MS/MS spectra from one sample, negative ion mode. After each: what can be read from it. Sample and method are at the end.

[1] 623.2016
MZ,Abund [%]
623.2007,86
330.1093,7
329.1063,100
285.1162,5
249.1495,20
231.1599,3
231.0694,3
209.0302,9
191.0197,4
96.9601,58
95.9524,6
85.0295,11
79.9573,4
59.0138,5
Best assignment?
Ion formula probably C26H39O15S-. Energy setting: 27.5.

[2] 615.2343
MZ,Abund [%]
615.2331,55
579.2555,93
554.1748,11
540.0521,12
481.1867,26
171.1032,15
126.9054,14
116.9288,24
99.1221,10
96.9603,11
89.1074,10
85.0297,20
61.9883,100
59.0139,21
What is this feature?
Fragments with one fitting formula: 171.1032 C9H15O3-, 85.0297 C4H5O2-, 59.0139 C2H3O2-. No formula scored well. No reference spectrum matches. Energy setting: 27.5.

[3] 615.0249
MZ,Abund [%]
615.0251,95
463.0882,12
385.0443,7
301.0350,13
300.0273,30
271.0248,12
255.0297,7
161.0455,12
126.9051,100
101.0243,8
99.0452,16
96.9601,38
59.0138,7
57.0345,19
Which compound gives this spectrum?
Fragments with one fitting formula: 101.0243 C4H5O3-, 99.0452 C5H7O2-, 59.0138 C2H3O2-, 57.0345 C3H5O-. No formula scored well. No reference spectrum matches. Energy setting: 27.5.

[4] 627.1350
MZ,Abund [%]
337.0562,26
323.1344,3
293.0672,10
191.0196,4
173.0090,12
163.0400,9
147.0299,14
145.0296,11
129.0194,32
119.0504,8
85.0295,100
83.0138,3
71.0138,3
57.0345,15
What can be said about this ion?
Fragments with one fitting formula: 129.0194 C5H5O4-, 85.0295 C4H5O2-, 57.0345 C3H5O-. No formula scored well. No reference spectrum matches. Energy setting: 27.5.

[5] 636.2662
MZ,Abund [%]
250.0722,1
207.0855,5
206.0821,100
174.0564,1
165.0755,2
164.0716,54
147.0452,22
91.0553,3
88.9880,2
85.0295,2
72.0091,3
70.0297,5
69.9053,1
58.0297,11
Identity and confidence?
Fragments with one fitting formula: 58.0297 C2H4NO-. Formula candidates: C31H42NO13-, score 0.89. Top candidate: [M-H]- of C31H43NO13. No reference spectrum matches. Energy setting: 27.5.

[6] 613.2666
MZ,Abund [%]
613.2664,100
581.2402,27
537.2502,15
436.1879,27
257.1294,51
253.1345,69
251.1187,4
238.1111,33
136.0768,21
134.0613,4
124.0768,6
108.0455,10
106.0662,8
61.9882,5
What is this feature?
Mass differences fit CH4O to 581.2402. Ion formula probably C34H37N4O7-. Energy setting: 27.5.

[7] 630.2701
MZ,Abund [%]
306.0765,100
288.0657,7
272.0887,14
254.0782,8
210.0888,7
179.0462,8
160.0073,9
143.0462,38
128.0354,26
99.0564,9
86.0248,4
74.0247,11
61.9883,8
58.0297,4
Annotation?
Ion C28H44N3O11S-, likely [M-H]- of C28H45N3O11S; structure open. Likely class: Carboxylic acids and derivatives. Energy setting: 27.5.

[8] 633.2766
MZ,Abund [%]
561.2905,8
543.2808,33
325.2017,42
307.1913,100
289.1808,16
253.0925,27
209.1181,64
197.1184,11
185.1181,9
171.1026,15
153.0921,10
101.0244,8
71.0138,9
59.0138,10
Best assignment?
Assigned ions: 307.1913 C18H27O4-, 209.1181 C12H17O3-. Ion C29H45O15-, likely [M-H]- of C29H46O15; structure open. Energy setting: 27.5.

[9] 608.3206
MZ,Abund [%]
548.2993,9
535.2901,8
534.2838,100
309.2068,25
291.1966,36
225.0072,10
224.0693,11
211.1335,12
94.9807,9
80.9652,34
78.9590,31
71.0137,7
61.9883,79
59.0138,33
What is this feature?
Ion formula probably C28H51NO11P-. Energy setting: 27.5.

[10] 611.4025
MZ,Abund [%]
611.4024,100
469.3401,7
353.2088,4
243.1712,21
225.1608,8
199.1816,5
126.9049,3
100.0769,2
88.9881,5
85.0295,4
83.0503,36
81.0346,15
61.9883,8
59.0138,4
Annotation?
Fragments with one fitting formula: 100.0769 C5H10NO-, 85.0295 C4H5O2-, 83.0503 C5H7O-, 81.0346 C5H5O-, 59.0138 C2H3O2-. Formula candidates: C31H55N4O8-, score 0.77. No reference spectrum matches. Energy setting: 27.5.

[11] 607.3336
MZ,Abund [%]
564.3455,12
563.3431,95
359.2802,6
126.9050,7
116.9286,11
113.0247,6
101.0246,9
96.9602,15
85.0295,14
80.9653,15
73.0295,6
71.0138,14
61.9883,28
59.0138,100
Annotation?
Ion formula C29H51O13-; adduct and structure open. Energy setting: 27.5.

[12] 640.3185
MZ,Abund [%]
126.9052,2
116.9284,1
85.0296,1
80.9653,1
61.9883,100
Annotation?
Formula candidates: C28H50NO15-, score 0.79; C32H50NO10S-, score 0.10; C29H54NO10S2-, score 0.09. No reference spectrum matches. Energy setting: 27.5.

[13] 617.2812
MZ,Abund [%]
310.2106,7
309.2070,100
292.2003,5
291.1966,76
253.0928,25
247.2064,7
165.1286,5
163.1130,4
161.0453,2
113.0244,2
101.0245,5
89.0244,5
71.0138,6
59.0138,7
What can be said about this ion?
Ion formula probably C29H45O14-. Energy setting: 27.5.

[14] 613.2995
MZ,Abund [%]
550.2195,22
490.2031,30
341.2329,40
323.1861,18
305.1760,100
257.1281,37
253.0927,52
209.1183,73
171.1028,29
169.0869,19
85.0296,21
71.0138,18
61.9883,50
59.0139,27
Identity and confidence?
Fragments with one fitting formula: 171.1028 C9H15O3-, 85.0296 C4H5O2-, 71.0138 C3H3O2-, 59.0139 C2H3O2-. No formula scored well. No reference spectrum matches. Energy setting: 27.5.

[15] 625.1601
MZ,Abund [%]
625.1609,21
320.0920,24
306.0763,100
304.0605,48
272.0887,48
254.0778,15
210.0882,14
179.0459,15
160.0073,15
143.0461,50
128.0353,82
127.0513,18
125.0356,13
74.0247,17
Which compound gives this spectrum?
Fragments with one fitting formula: 143.0461 C5H7N2O3-, 128.0353 C5H6NO3-, 127.0513 C5H7N2O2-, 125.0356 C5H5N2O2-, 74.0247 C2H4NO2-. No formula scored well. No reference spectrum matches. Energy setting: 27.5.

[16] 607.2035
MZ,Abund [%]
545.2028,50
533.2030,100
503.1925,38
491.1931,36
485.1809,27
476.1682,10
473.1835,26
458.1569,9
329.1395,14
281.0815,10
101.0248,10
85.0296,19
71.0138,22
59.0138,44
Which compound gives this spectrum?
Mass differences fit C2H2O3 to 533.2030. Ion C29H35O14-, likely [M-H]- of C29H36O14; structure open. Energy setting: 27.5.

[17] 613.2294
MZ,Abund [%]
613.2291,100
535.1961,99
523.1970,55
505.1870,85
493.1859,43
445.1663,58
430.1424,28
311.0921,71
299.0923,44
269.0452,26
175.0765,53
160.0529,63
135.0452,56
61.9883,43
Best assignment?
Assigned ions: 523.1970 C29H31O9-, 505.1870 C29H29O8-, 445.1663 C27H25O6-, 135.0452 C8H7O2-. Ion formula probably C32H37O12-. Energy setting: 27.5.

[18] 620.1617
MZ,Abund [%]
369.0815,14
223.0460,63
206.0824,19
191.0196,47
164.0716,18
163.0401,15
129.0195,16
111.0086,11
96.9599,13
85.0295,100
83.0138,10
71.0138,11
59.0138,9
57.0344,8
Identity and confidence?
Ion formula probably C28H30NO15-. Energy setting: 27.5.

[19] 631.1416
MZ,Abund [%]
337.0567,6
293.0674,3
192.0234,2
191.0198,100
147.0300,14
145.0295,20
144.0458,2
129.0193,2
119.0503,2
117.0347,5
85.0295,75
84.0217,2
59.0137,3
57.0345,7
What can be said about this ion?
Fragments with one fitting formula: 85.0295 C4H5O2-, 57.0345 C3H5O-. No formula scored well. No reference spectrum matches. Energy setting: 27.5.

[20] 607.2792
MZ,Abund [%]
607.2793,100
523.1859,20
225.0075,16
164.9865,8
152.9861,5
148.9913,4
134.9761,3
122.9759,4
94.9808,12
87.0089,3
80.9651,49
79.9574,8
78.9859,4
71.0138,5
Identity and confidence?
Fragments with one fitting formula: 87.0089 C3H3O3-, 71.0138 C3H3O2-. Formula candidates: C28H47O12S-, score 0.87. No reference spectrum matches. Energy setting: 27.5.

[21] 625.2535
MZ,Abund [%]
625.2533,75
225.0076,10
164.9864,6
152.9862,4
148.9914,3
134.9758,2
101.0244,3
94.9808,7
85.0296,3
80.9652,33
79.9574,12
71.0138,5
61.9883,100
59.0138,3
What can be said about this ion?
Ion formula probably C27H45O14S-. Energy setting: 27.5.

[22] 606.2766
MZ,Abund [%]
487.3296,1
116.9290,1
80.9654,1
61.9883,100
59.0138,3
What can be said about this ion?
Formula candidates: C27H44NO14-, score 0.88. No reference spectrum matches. Energy setting: 27.5.

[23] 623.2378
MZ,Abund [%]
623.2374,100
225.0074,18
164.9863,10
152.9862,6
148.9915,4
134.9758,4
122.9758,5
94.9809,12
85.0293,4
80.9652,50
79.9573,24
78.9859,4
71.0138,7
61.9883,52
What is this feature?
Fragments with one fitting formula: 85.0293 C4H5O2-, 71.0138 C3H3O2-. No formula scored well. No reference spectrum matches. Energy setting: 27.5.

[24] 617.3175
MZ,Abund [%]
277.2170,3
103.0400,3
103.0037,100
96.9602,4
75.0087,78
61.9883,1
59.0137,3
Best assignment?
Fragments with one fitting formula: 103.0037 C3H3O4-, 75.0087 C2H3O3-. Formula candidates: C30H49O13-, score 0.87. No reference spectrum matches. Energy setting: 27.5.

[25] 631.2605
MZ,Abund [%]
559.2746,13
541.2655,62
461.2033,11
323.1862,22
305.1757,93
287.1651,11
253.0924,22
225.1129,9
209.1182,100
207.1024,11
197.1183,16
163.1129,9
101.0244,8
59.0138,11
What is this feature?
Ion formula probably C29H43O15-. Energy setting: 27.5.

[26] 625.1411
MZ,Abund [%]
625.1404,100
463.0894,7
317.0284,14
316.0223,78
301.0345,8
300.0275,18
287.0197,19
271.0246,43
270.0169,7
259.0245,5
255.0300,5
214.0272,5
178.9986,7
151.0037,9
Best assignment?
Tentatively myricetin 3-O-[beta-glucosyl-(1->2)-rhamnoside], CC1OC(Oc2c(-c3cc(O)c(O)c(O)c3)oc3cc(O)cc(O)c3c2=O)C(OC2OC(CO)C(O)C(O)C2O)C(O)C1O or a related isomer (C27H30O17, [M-H]-). Energy setting: 27.5.
Structure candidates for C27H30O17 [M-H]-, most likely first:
myricetin 3-O-[beta-glucosyl-(1->2)-rhamnoside], CC1OC(Oc2c(-c3cc(O)c(O)c(O)c3)oc3cc(O)cc(O)c3c2=O)C(OC2OC(CO)C(O)C(O)C2O)C(O)C1O, p=0.23
myricetin-3-rutinoside, CC1OC(OCC2OC(Oc3c(-c4cc(O)c(O)c(O)c4)oc4cc(O)cc(O)c4c3=O)C(O)C(O)C2O)C(O)C(O)C1O, p=0.13
CC1OC(Oc2c(-c3cc(O)c(O)c(O)c3)oc3cc(O)cc(O)c3c2=O)C(O)C(OC2OC(CO)C(O)C(O)C2O)C1O, p=0.05
other, p=0.59

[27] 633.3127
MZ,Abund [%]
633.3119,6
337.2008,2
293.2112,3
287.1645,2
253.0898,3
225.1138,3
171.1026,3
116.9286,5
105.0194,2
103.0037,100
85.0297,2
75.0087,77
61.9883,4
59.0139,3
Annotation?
Fragments with one fitting formula: 103.0037 C3H3O4-, 75.0087 C2H3O3-. No formula scored well. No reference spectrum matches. Energy setting: 27.5.

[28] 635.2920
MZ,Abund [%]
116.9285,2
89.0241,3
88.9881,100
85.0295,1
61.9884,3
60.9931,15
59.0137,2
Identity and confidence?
Formula candidates: C29H47O15-, score 0.89; C42H39N2O4-, score 0.09. If C29H47O15-: peaks explained: 88.9881 C2HO4-, 60.9931 CHO3-. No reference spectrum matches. Energy setting: 27.5.

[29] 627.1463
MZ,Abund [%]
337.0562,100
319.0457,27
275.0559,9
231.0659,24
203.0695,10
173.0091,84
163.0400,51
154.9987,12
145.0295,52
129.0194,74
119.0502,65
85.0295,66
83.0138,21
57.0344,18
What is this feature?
Fragments with one fitting formula: 129.0194 C5H5O4-, 85.0295 C4H5O2-, 83.0138 C4H3O2-, 57.0344 C3H5O-. No formula scored well. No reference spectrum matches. Energy setting: 27.5.

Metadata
Study organism: Begonia cucullata
MS platform: Q Exactive
Title: Reference metabolome of Begonia cucullata, several tissues, redundant spectra removed
